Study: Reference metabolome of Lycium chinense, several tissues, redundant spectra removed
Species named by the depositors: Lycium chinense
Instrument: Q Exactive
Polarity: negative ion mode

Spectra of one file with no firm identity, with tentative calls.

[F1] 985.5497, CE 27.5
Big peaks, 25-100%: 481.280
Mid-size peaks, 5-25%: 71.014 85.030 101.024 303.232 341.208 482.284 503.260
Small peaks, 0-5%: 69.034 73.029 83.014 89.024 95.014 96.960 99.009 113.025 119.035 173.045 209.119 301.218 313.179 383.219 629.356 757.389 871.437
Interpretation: Low-mass fragments fit 101.024 C4H5O3-, 85.030 C4H5O2-, 71.014 C3H3O2-.

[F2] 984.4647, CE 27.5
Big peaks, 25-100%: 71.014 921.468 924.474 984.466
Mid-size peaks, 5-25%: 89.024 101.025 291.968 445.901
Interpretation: Low-mass fragments fit 101.025 C4H5O3-, 71.014 C3H3O2-.

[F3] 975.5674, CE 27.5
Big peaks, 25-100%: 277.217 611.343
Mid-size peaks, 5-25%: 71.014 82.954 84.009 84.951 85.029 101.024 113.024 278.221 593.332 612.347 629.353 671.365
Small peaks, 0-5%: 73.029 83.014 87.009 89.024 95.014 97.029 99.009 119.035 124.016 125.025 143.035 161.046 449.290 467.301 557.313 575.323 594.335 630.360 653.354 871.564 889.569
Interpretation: Low-mass fragments fit 113.024 C5H5O3-, 101.024 C4H5O3-, 85.029 C4H5O2-, 84.009 C3H2NO2-, 71.014 C3H3O2-.
